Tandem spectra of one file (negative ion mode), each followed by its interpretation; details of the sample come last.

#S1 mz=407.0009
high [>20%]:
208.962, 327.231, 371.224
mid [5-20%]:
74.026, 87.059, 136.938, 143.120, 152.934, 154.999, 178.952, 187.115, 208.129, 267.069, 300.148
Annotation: Low-mass fragments fit 87.059 C3H7N2O-, 74.026 C2H4NO2-. Often a marker: 74.026 (glycinate); isomers are possible. Observed at 3.6 min.

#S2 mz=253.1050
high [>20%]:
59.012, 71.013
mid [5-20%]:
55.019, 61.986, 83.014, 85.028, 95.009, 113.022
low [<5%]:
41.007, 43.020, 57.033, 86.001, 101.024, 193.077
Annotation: Low-mass fragments fit 55.019 C3H3O-. Observed at 3.2 min.

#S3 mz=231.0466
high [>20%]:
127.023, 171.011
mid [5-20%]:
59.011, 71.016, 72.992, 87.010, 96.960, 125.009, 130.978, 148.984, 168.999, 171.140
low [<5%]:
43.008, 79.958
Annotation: Low-mass fragments fit 87.010 C3H3O3-, 72.992 C2HO3-. Observed at 3.6 min.

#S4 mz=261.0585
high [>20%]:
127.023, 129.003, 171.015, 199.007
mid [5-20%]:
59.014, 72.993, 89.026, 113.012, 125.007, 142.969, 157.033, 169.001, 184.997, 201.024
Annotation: Low-mass fragments fit 72.993 C2HO3-, 59.014 C2H3O2-. Observed at 3.6 min.

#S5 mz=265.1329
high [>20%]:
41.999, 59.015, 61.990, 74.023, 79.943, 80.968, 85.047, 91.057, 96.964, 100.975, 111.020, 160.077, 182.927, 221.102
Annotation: Low-mass fragments fit 91.057 C7H7-, 59.015 C2H3O2-. Observed at 3.3 min.

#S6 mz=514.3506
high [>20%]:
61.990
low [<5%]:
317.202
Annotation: Candidate ion formulas, none certain: C31H48NO5- (score 0.64, explains 94%); C26H48N3O7- (score 0.08, explains 100%). Observed at 3.2 min.

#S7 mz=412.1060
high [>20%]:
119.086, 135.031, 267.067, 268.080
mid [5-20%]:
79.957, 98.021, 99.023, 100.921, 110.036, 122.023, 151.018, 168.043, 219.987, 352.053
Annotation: Candidate ion formulas, none certain: C18H22NO8S- (score 0.45, explains 83%). Observed at 3.4 min.

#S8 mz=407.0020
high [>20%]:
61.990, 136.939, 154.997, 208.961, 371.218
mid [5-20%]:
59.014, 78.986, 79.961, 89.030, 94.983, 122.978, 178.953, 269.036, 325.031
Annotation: Low-mass fragments fit 59.014 C2H3O2-. Candidate ion formulas, none certain: C16H11N2O7S2- (score 0.08, explains 75%). Observed at 3.7 min.

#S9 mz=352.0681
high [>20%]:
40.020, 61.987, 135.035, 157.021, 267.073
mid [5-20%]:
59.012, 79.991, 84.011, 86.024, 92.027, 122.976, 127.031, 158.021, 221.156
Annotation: Low-mass fragments fit 86.024 C3H4NO2-, 84.011 C3H2NO2-, 40.020 C2H2N-. Observed at 3.4 min.

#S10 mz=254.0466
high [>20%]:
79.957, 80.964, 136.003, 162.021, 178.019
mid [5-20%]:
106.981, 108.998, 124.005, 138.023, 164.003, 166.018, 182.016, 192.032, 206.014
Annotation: Candidate ion formulas, none certain: C11H12NO4S- (score 0.23, explains 76%). Observed at 3.6 min.

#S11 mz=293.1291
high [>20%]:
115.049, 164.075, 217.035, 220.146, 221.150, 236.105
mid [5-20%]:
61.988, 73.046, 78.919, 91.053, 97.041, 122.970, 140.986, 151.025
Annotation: No confident match or formula. Observed at 3.4 min.

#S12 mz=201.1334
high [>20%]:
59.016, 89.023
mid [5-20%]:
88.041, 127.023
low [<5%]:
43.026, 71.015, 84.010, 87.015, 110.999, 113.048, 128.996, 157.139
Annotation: Candidate ion formulas, none certain: C8H17N4O2- (score 0.11, explains 56%). Observed at 3.7 min.

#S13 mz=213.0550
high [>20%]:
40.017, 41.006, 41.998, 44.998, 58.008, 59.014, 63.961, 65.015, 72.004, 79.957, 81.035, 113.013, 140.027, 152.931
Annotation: Tentative composition C13H9O3-. Much of the strong signal is not assigned to this ion. Observed at 3.2 min.

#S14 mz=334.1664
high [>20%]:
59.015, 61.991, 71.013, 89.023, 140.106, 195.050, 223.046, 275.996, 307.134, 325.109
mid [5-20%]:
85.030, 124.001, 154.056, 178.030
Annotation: Low-mass fragments fit 71.013 C3H3O2-, 59.015 C2H3O2-. Observed at 3.5 min.

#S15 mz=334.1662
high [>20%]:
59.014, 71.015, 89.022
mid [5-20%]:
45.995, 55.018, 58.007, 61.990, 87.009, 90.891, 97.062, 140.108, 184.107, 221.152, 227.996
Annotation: Low-mass fragments fit 87.009 C3H3O3-, 71.015 C3H3O2-, 59.014 C2H3O2-, 55.018 C3H3O-. Observed at 3.6 min.

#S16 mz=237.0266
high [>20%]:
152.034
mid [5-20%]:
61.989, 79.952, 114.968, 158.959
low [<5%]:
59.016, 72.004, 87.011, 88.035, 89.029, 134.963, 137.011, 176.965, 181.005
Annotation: Candidate ion formulas, none certain: C6H10N2O6P- (score 0.15, explains 52%); C8H5N4O5- (score 0.08, explains 48%). Observed at 3.7 min.

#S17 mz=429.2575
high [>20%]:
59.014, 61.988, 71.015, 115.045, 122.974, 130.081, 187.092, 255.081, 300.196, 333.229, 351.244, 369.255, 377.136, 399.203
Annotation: Low-mass fragments fit 71.015 C3H3O2-, 59.014 C2H3O2-. Observed at 3.3 min.

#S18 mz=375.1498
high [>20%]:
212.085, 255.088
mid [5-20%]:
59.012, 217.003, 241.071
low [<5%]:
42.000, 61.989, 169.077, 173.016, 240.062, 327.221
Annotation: Candidate ion formulas, none certain: C14H23N4O8- (score 0.13, explains 74%). Observed at 3.3 min.

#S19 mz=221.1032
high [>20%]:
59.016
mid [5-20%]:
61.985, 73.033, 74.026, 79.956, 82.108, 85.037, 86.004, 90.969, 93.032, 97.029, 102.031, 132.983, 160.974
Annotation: Low-mass fragments fit 74.026 C2H4NO2-, 59.016 C2H3O2-. Often a marker: 74.026 (glycinate); isomers are possible. Observed at 3.3 min.

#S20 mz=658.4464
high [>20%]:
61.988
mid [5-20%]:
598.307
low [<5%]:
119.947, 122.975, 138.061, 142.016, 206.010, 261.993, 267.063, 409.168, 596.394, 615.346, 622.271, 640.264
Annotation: Candidate ion formulas, none certain: C35H65NO8P- (score 0.14, explains 45%). Observed at 3.5 min.

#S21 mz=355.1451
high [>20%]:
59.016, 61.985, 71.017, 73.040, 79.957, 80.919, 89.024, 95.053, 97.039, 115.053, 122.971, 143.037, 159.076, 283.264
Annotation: Low-mass fragments fit 89.024 C3H5O3-, 73.040 C2H5N2O-, 59.016 C2H3O2-. Often a marker: 89.024 (lactate); isomers are possible. Observed at 3.2 min.

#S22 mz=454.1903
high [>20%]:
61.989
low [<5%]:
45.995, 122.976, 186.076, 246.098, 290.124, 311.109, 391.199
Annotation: No annotation. Observed at 3.7 min.

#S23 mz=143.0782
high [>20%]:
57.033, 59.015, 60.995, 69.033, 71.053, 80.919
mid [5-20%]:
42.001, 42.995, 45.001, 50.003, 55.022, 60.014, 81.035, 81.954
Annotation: No annotation. Observed at 3.2 min.

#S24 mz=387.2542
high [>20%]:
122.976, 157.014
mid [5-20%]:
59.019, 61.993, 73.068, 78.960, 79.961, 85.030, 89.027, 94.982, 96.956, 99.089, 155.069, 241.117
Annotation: Low-mass fragments fit 85.030 C4H5O2-, 73.068 C4H9O-. Observed at 3.5 min.

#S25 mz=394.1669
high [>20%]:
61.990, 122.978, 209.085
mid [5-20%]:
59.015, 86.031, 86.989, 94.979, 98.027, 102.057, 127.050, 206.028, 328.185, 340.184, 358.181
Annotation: Low-mass fragments fit 102.057 C4H8NO2-, 98.027 C4H4NO2-, 59.015 C2H3O2-. Observed at 3.2 min.

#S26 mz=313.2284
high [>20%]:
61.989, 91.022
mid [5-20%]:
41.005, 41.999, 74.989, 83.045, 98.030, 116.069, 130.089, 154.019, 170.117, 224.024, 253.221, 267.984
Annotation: Low-mass fragments fit 41.005 C2HO-. Observed at 3.2 min.

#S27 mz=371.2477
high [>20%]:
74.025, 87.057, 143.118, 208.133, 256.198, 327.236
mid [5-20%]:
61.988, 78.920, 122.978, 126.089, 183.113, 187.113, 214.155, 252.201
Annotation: Low-mass fragments fit 87.057 C3H7N2O-, 74.025 C2H4NO2-. Often a marker: 74.025 (glycinate); isomers are possible. Observed at 3.6 min.

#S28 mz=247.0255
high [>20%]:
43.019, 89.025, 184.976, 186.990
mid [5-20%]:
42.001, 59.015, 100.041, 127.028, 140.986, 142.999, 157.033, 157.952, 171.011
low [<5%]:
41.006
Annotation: Low-mass fragments fit 89.025 C3H5O3-, 59.015 C2H3O2-, 43.019 C2H3O-. Often a marker: 89.025 (lactate); isomers are possible. Observed at 3.6 min.

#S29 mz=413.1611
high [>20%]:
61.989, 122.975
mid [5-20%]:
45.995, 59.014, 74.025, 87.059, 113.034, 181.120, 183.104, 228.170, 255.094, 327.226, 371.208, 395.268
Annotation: Low-mass fragments fit 87.059 C3H7N2O-, 74.025 C2H4NO2-, 59.014 C2H3O2-. Observed at 3.6 min.

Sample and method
Organism or sample type: Haliotis discus hannai
Mass spectrometer: ABI Sciex 5600 TripleTOF
Method: negative ion mode, HILIC
Acclimation: 30 °C for 62 days
Treatment: 31 °C acute heat for 3 hours
Material: hepatopancreas
Run details: heat exposure: group H exposure to 31°C for 3hours; chromatography: HILIC; Acquity UPLC BEH Amide (100 x 2.1mm, 1.7µm)
Dataset: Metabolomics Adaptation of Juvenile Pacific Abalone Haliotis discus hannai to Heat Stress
